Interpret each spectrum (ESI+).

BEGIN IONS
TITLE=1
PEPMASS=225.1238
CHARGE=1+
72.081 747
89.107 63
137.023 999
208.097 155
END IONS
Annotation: Tentatively N-(4-aminobutyl)-2,5-dihydroxybenzamide, NCCCCNC(=O)c1cc(O)ccc1O or a related isomer (C11H16N2O3, [M+H]+). Likely class: Benzene and substituted derivatives. Eluted at 1.9 min.
Ranked candidates for C11H16N2O3 [M+H]+: N-(4-aminobutyl)-2,5-dihydroxybenzamide, NCCCCNC(=O)c1cc(O)ccc1O: 0.46; Aminochelin, NCCCCNC(=O)c1cccc(O)c1O: 0.10; N-(1-aminobutyl)-2,3-dihydroxybenzamide, CCCC(N)NC(=O)c1cccc(O)c1O: 0.07; something else: 0.37
Annotated peaks: 208.097: C11H14NO3+ (loss of NH3); 137.023: C7H5O3+ (loss of C4H12N2); 89.107: C4H13N2+; 72.081: C4H10N+

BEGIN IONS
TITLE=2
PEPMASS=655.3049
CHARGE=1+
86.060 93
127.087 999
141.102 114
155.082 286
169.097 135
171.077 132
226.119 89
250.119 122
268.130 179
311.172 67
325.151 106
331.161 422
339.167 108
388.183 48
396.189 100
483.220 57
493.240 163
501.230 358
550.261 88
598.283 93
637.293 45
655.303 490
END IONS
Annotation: Candidate ion formulas, none certain: C27H43N8O11+, score 0.10. Low-mass fragments fit 171.077 C7H11N2O3+, 169.097 C8H13N2O2+, 141.102 C7H13N2O+, 86.060 C4H8NO+. Eluted at 1.4 min.

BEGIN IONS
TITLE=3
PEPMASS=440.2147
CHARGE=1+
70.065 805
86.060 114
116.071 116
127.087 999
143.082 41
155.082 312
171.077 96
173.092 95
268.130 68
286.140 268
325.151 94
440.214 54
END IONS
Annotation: Tentatively NCC(=O)N1CCCC1C(=O)N1CC(O)CC1C(=O)NCC(=O)N1CCCC1C(=O)O or a related isomer (C19H29N5O7, [M+H]+). Eluted at 1.5 min.
Ranked candidates for C19H29N5O7 [M+H]+: NCC(=O)N1CCCC1C(=O)N1CC(O)CC1C(=O)NCC(=O)N1CCCC1C(=O)O: 0.70; something else: 0.30
Annotated peaks: 440.214: precursor; 325.151: C14H21N4O5+; 286.140: C12H20N3O5+; 268.130: C12H18N3O4+; 173.092: C7H13N2O3+; 171.077: C7H11N2O3+; 143.082: C6H11N2O2+; 116.071: C5H10NO2+; 86.060: C4H8NO+; 70.065: C4H8N+

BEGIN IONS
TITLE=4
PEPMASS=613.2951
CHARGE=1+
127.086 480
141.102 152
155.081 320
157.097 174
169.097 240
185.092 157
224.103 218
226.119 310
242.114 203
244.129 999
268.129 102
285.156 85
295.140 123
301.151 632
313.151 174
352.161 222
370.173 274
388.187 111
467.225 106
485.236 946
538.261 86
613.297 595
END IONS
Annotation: Ion C25H41N8O10+, likely [M+H]+ of C25H40N8O10; structure open. Likely class: Polypeptides. Eluted at 1.4 min.
Annotated peaks: 613.297: precursor; 538.261: C23H36N7O8+ (loss of C2H5NO2); 467.225: C20H31N6O7+; 388.187: C20H26N3O5+; 370.173: C15H24N5O6+; 268.129: C12H18N3O4+; 244.129: C10H18N3O4+; 242.114: C10H16N3O4+; 226.119: C10H16N3O3+; 224.103: C10H14N3O3+; 185.092: C8H13N2O3+; 169.097: C8H13N2O2+; 157.097: C7H13N2O2+; 141.102: C7H13N2O+

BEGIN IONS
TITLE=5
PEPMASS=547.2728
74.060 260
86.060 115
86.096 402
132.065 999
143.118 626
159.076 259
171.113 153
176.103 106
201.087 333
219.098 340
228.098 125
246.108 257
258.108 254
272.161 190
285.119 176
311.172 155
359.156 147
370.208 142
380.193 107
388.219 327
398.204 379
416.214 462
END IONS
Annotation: Candidate ion formulas, none certain: C22H39N6O10+, score 0.19. Low-mass fragments fit 159.076 C6H11N2O3+, 132.065 C5H10NO3+, 86.096 C5H12N+, 86.060 C4H8NO+, 74.060 C3H8NO+. Eluted at 1.9 min.

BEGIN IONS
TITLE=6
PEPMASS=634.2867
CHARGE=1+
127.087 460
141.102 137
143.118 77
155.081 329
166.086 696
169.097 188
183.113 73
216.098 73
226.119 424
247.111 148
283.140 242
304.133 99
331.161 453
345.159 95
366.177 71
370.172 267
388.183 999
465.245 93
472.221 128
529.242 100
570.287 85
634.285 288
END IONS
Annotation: Low-mass fragments fit 169.097 C8H13N2O2+, 143.118 C7H15N2O+, 141.102 C7H13N2O+. Eluted at 1.7 min.

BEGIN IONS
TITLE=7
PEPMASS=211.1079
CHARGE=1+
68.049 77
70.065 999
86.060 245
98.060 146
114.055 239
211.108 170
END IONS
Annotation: Tentatively Cyclic-Pro-hyp, O=C1C2CC(O)CN2C(=O)C2CCCN12 or a related isomer (C10H14N2O3, [M+H]+). Likely class: Carboxylic acids and derivatives. Eluted at 1.7 min.
Ranked candidates for C10H14N2O3 [M+H]+: Cyclic-Pro-hyp, O=C1C2CC(O)CN2C(=O)C2CCCN12: 0.60; something else: 0.40
Annotated peaks: 211.108: precursor; 114.055: C5H8NO2+ (loss of C5H7NO); 98.060: C5H8NO+; 86.060: C4H8NO+; 70.065: C4H8N+; 68.049: C4H6N+

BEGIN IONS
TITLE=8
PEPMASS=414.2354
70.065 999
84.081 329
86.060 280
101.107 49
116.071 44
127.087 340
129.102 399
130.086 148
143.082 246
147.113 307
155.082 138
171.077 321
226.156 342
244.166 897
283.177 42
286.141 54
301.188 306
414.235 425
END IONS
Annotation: Tentatively NCCCCC(NC(=O)C1CCCN1C(=O)CNC(=O)C1CC(O)CN1)C(=O)O or a related isomer (C18H31N5O6, [M+H]+). Likely class: Polypeptides. Eluted at 1.5 min.
Ranked candidates for C18H31N5O6 [M+H]+: NCCCCC(NC(=O)C1CCCN1C(=O)CNC(=O)C1CC(O)CN1)C(=O)O: 0.64; something else: 0.36
Annotated peaks: 414.235: precursor; 301.188: C13H25N4O4+; 286.141: C12H20N3O5+; 283.177: C13H23N4O3+; 244.166: C11H22N3O3+; 226.156: C11H20N3O2+; 171.077: C7H11N2O3+; 147.113: C6H15N2O2+; 143.082: C6H11N2O2+; 130.086: C6H12NO2+; 129.102: C6H13N2O+; 116.071: C5H10NO2+; 101.107: C5H13N2+; 86.060: C4H8NO+; 84.081: C5H10N+; 70.065: C4H8N+

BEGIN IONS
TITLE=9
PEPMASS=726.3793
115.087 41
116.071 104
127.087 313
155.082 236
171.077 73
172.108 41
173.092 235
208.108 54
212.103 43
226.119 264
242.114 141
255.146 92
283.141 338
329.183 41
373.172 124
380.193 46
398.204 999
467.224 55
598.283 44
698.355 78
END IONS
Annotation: Candidate ion formulas, none certain: C33H57N3NaO13+, score 0.49. Low-mass fragments fit 173.092 C7H13N2O3+, 171.077 C7H11N2O3+, 116.071 C5H10NO2+. Eluted at 1.5 min.

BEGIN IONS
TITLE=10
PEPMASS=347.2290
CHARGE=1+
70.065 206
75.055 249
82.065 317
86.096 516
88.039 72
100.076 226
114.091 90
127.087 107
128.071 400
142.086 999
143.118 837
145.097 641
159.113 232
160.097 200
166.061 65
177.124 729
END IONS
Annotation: Tentative composition C15H31N4O5+. Eluted at 1.5 min.
Ranked candidates for C15H30N4O5 [M+H]+: CCC(C)C(NC(=O)CN)C(=O)NC(CCC(O)CNC)C(=O)O (in silico): 0.09; CCC(C)C(N)C(=O)NCC(=O)NC(CCC(O)CN)C(=O)OC (in silico): 0.06; something else: 0.85
Annotated peaks: 177.124: C7H17N2O3+; 166.061: C7H8N3O2+; 160.097: C7H14NO3+; 159.113: C7H15N2O2+; 145.097: C6H13N2O2+; 143.118: C7H15N2O+; 142.086: C7H12NO2+; 128.071: C6H10NO2+; 114.091: C6H12NO+; 100.076: C5H10NO+; 88.039: C3H6NO2+; 86.096: C5H12N+; 82.065: C5H8N+; 75.055: C2H7N2O+; 70.065: C4H8N+

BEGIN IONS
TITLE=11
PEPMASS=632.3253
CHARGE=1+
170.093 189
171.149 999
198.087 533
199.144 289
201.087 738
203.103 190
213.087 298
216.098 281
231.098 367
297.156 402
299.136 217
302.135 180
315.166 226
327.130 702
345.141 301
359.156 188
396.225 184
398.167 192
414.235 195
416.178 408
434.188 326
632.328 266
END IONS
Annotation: Low-mass fragments fit 171.149 C9H19N2O+, 170.093 C7H12N3O2+. Eluted at 1.8 min.

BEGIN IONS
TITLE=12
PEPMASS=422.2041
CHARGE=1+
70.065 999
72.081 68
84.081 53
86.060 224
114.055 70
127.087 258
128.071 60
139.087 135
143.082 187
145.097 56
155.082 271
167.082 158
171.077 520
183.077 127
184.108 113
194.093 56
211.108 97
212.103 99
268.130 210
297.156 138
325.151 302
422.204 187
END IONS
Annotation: Tentative composition C19H28N5O6+. Eluted at 1.4 min.
Annotated peaks: 422.204: precursor; 325.151: C14H21N4O5+ (loss of C5H7NO); 297.156: C13H21N4O4+; 268.130: C12H18N3O4+; 212.103: C9H14N3O3+; 211.108: C10H15N2O3+; 194.093: C9H12N3O2+; 184.108: C8H14N3O2+; 183.077: C8H11N2O3+; 171.077: C7H11N2O3+; 167.082: C8H11N2O2+; 145.097: C6H13N2O2+; 143.082: C6H11N2O2+; 139.087: C7H11N2O+; 128.071: C6H10NO2+; 114.055: C5H8NO2+; 86.060: C4H8NO+; 84.081: C5H10N+; 72.081: C4H10N+; 70.065: C4H8N+

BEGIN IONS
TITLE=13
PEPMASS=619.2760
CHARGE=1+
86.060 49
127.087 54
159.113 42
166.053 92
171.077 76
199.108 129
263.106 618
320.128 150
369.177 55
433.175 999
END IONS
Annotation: Low-mass fragments fit 171.077 C7H11N2O3+. Eluted at 1.7 min.

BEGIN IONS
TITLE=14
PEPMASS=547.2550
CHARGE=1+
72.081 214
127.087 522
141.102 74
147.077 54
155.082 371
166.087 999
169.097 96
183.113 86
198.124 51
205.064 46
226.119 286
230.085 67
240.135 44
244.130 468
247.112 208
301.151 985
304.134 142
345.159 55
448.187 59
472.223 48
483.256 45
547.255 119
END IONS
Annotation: Low-mass fragments fit 169.097 C8H13N2O2+, 147.077 C5H11N2O3+, 141.102 C7H13N2O+, 72.081 C4H10N+. Eluted at 1.7 min.

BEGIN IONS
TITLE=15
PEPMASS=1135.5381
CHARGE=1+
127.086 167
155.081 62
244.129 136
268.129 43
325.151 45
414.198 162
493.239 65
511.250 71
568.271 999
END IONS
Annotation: Ion formula C48H75N14O18+; adduct and structure open. Another ion of the same compound would help confirm this. Much of the strong signal is not assigned to this ion. Eluted at 1.4 min.

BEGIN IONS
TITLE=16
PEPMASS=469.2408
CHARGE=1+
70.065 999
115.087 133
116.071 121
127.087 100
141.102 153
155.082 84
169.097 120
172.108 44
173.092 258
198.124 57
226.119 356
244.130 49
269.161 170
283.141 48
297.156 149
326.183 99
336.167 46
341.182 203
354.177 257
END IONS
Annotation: Tentative composition C20H33N6O7+. Another ion of the same compound would help confirm this. Eluted at 1.8 min.
Annotated peaks: 354.177: C15H24N5O5+; 341.182: C15H25N4O5+; 336.167: C15H22N5O4+; 326.183: C14H24N5O4+; 297.156: C13H21N4O4+; 283.141: C12H19N4O4+; 269.161: C12H21N4O3+; 244.130: C10H18N3O4+; 226.119: C10H16N3O3+; 198.124: C9H16N3O2+; 173.092: C7H13N2O3+; 172.108: C7H14N3O2+; 169.097: C8H13N2O2+; 141.102: C7H13N2O+; 116.071: C5H10NO2+; 115.087: C5H11N2O+; 70.065: C4H8N+

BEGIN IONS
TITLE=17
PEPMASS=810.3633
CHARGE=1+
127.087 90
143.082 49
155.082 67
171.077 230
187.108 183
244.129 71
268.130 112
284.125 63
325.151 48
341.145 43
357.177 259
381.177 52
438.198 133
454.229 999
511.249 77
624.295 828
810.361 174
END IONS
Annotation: Ion C34H52N9O14+, likely [M+H]+ of C34H51N9O14; structure open. Eluted at 1.9 min.
Ranked candidates for C34H51N9O14 [M+H]+: CC(NC(=O)C1CCCN1C(=O)CNC(=O)C1CC(O)CN1C(=O)C1CCCN1C(=O)CNC(=O)C1CC(O)CN1C(=O)C(CCC(=O)O)NC(=O)CN)C(=O)O (in silico): 0.14; something else: 0.86
Annotated peaks: 810.361: precursor; 244.129: C10H18N3O4+; 187.108: C8H15N2O3+; 171.077: C7H11N2O3+; 143.082: C6H11N2O2+

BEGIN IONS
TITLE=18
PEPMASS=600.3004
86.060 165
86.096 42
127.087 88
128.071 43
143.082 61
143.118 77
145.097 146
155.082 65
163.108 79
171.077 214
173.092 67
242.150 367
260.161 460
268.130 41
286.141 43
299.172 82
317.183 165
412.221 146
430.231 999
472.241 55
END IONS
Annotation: Tentative composition C25H42N7O10+. Eluted at 1.7 min.
Annotated peaks: 472.241: C20H34N5O8+; 430.231: C18H32N5O7+; 317.183: C13H25N4O5+; 299.172: C13H23N4O4+; 242.150: C11H20N3O3+; 173.092: C7H13N2O3+; 171.077: C7H11N2O3+; 163.108: C6H15N2O3+; 145.097: C6H13N2O2+; 143.118: C7H15N2O+; 143.082: C6H11N2O2+; 128.071: C6H10NO2+; 86.096: C5H12N+; 86.060: C4H8NO+

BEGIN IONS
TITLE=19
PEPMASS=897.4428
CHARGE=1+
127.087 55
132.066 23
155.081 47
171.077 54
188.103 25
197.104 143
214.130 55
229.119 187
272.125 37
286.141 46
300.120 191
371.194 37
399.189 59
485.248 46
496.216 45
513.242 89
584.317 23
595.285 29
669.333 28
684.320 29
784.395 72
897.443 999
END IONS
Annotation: Low-mass fragments fit 171.077 C7H11N2O3+, 132.066 C5H10NO3+. Eluted at 1.7 min.

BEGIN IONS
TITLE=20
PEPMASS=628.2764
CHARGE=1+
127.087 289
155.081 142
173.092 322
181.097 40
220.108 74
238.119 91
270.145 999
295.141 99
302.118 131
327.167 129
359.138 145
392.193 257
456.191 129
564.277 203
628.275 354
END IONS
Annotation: Low-mass fragments fit 173.092 C7H13N2O3+. Eluted at 1.8 min.

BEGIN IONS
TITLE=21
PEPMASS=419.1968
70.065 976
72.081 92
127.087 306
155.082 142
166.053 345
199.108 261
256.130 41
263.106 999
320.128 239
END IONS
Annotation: Candidate ion formulas, none certain: C17H31N4O6S+, score 0.21. Low-mass fragments fit 72.081 C4H10N+, 70.065 C4H8N+. Eluted at 1.4 min.

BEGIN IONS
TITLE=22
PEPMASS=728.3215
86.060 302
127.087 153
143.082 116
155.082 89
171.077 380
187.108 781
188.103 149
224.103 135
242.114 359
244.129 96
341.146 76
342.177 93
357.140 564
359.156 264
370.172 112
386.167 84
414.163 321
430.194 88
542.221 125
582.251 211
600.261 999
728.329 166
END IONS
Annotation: Candidate ion formulas, none certain: C37H50N3O10S+, score 0.29. Low-mass fragments fit 171.077 C7H11N2O3+, 143.082 C6H11N2O2+, 86.060 C4H8NO+. Eluted at 1.5 min.

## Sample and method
Organism or sample type: Burkholderia
Instrument: Orbitrap ID-X
Study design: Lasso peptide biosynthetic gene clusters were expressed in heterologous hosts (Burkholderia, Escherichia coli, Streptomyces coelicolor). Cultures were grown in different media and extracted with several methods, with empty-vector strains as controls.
Sample metadata: extract: XAD resin; method: Orbitrap ID-X LC-MS/MS; medium: 2S4G
Data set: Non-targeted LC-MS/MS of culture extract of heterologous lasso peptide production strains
